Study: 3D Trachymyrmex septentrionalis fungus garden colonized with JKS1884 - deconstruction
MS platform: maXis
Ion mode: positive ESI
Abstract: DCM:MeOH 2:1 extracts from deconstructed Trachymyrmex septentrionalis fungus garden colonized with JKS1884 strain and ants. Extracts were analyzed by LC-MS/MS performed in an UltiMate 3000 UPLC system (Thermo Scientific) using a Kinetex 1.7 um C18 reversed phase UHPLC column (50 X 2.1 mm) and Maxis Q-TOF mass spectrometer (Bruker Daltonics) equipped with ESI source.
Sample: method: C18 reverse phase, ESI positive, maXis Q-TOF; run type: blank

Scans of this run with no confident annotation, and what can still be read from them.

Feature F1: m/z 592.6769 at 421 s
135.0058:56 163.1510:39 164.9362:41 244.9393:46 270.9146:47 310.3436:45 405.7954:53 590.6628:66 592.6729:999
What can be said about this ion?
Likely inorganic or metal-containing ion. Confidence 0.65.

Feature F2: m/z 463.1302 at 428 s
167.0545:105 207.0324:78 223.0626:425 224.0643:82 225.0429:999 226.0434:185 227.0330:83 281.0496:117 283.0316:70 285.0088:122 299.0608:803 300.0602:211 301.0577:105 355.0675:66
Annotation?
No confident formula. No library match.

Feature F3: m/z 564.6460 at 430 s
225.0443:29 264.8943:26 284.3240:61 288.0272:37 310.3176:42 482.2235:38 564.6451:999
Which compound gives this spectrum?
Best ion formula, uncertain: C39H82N+. This scan alone may not settle the call.

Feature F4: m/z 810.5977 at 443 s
97.1039:75 146.9812:999[C2H5NaO4P+] 184.0753:379[C12H10NO+] 207.9975:248[C3H8NNaO6P+] 605.5456:251 606.5490:118 625.5126:81 627.5279:365 628.5361:207 629.5354:84 749.5027:86 751.5275:428[C41H77NaO8P+ loss of C3H9N] 752.5123:106 810.5932:234[C44H86NNaO8P+ (precursor)]
What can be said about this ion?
Composition C44H86NNaO8P+; not identified further. This scan alone may not settle the call. Confidence 0.92.

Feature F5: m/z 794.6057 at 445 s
111.1136:41 146.9851:52[C4H4O4P+] 184.0726:999[C5H15NO4P+] 185.0764:309 185.9606:46 186.0751:110 200.8471:45 284.0562:42 429.9010:54 589.5259:42 606.5538:72 607.5663:55[C39H75O4+] 735.5323:52[C43H76O7P+ loss of C3H9N] 794.6040:52[C46H85NO7P+ (precursor)]
What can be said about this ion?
Likely the lipid PC O-38:5 (C46H84NO7P, [M+H]+). Confidence 0.81.

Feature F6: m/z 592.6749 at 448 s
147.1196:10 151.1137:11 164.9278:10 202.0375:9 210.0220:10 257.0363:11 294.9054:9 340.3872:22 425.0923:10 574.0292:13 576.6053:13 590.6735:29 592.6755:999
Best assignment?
Composition C41H86N+; not identified further. This scan alone may not settle the call.

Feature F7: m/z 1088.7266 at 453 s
213.0164:48[C5H10O7P+] 226.9282:58 230.0834:53 300.2798:59 330.0346:58 374.9548:66 562.8898:60 666.6426:999[C42H84NO4+] 667.6428:247 668.6392:118 684.6521:51[C42H86NO5+] 810.6020:131 811.6167:49[C43H87O13+] 928.6402:48
Best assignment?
Best ion formula, uncertain: C54H107NO18P+. Class: Sphingolipids. Confidence 0.73.
Ranked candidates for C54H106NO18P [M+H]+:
- MIPC t18:0/24:0, CCCCCCCCCCCCCCCCCCCCCCC(O)C(=O)NC(COP(=O)(O)OC1C(O)C(O)C(O)C(O)C1OC1OC(CO)C(O)C(O)C1O)C(O)C(O)CCCCCCCCCCCCCC, p=0.18
- not listed, p=0.82

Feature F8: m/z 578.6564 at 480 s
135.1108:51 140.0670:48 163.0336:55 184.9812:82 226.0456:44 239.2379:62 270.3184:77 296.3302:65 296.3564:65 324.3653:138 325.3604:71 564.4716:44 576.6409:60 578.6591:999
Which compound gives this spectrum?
Best ion formula, uncertain: C40H84N+. This scan alone may not settle the call.

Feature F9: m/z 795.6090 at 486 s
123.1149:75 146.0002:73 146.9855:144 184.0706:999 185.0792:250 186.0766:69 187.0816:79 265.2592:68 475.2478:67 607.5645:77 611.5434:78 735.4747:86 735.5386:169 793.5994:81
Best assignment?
Best ion formula, uncertain: C46H85NO7P+. What was isolated is the M+1 isotope of that ion.

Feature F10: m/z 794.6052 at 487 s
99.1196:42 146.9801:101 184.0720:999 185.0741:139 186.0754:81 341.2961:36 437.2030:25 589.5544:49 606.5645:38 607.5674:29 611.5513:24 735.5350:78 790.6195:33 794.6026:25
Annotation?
Best ion formula, uncertain: C46H85NO7P+. This spectrum alone may not be enough to confirm it.

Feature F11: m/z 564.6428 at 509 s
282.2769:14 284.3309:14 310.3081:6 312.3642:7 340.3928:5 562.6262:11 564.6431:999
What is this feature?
Best ion formula, uncertain: C39H82N+.

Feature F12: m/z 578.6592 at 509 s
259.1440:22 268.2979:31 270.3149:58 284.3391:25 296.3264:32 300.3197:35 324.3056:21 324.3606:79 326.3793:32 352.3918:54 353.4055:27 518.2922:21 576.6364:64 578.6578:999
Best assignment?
Best ion formula, uncertain: C40H84N+.

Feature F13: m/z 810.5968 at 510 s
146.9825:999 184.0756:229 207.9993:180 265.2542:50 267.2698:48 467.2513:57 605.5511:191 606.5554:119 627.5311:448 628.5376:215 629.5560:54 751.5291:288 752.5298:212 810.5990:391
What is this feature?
Composition C46H85NO8P+; not identified further. This scan alone may not settle the call.

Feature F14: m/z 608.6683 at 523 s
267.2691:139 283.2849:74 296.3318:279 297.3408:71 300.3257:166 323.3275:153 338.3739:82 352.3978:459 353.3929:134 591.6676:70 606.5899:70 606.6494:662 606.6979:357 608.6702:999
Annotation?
Best ion formula, uncertain: C41H86NO+.

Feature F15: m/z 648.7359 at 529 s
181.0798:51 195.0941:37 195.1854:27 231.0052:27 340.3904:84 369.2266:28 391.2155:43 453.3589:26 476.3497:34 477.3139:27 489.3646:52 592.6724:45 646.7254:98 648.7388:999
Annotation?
Best ion formula, uncertain: C45H94N+.

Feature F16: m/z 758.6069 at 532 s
127.1482:36 146.0019:36 155.1778:32 163.1517:38 165.1363:31 183.2075:43 184.0729:999[C5H15NO4P+] 185.0804:59[C9H13O4+] 246.2357:31 263.2316:31 306.2769:138 617.5846:381[C41H77O3+] 618.5842:193[C40H76NO3+] 619.6068:39
Which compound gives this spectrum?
Best ion formula, uncertain: C43H85NO7P+. Class: Glycerophospholipids. Confidence 0.75.

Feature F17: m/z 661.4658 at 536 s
109.1022:100[C8H13+] 125.0970:49[C8H13O+] 155.1069:110[C9H15O2+] 173.1200:89 195.0993:170[C9H16NaO3+] 405.2243:188[C21H34NaO6+] 467.3756:171[C28H51O5+] 489.3539:368[C28H50NaO5+] 490.3550:118 491.3669:85 491.4407:47 495.2468:76 551.3241:78 661.4666:999[C37H66NaO8+ (precursor)]
What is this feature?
Best ion formula, uncertain: C37H66NaO8+. This scan alone may not settle the call. Confidence 0.73.

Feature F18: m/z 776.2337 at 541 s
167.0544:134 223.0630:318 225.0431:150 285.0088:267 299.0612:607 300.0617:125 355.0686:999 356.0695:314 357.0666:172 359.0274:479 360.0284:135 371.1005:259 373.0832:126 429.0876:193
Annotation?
Likely siloxane background ion. Confidence 0.95.

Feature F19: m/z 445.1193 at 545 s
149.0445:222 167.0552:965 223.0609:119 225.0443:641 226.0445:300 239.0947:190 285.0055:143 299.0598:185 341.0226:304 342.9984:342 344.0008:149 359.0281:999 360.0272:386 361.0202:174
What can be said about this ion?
Likely siloxane background ion. Confidence 0.95.

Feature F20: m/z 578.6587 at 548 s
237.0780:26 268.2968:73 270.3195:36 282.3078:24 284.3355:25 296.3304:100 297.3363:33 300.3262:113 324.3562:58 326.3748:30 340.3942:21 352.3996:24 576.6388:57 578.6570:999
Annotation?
Best ion formula, uncertain: C40H84N+.

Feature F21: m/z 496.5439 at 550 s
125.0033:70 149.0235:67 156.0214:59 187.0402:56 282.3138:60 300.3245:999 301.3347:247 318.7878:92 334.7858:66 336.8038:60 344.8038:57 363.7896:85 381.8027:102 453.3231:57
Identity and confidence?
Composition C33H70NO+; not identified further. This scan alone may not settle the call.

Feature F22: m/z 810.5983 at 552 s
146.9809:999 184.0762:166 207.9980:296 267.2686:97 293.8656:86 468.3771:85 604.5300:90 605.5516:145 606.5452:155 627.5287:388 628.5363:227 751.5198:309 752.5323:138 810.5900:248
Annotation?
Best ion formula, uncertain: C46H85NO8P+.

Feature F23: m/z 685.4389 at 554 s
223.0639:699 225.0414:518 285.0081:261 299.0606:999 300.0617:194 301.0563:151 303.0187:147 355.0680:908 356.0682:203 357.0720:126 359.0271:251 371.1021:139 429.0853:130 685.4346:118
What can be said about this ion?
Likely siloxane background ion. Confidence 0.95.

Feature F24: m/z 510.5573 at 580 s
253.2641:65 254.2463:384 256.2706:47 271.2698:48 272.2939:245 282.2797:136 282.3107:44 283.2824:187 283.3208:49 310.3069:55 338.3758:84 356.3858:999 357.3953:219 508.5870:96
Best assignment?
Best ion formula, uncertain: C34H72NO+. This scan alone may not settle the call.

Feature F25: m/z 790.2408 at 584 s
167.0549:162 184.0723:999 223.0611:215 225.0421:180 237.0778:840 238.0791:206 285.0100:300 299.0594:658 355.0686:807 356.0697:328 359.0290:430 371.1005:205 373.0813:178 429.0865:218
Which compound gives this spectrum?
Likely siloxane background ion. Confidence 0.95.

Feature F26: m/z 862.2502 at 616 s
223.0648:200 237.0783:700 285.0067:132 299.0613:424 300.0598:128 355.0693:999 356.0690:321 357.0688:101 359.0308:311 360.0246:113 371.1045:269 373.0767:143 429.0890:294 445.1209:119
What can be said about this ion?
Likely siloxane background ion. Confidence 0.95.

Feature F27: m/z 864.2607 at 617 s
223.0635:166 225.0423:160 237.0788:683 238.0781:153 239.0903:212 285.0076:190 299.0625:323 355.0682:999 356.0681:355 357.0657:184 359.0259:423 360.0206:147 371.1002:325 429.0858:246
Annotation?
Likely siloxane background ion. Confidence 0.95.

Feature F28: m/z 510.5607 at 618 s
338.3766:100 356.3887:999[C23H50NO+] 357.3901:223
Best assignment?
Best ion formula, uncertain: C34H72NO+. Confidence 0.72.

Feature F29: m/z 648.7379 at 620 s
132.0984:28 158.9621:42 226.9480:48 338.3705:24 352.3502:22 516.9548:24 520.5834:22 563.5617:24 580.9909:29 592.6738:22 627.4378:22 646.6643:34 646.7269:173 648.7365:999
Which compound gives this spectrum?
Best ion formula, uncertain: C45H94N+.
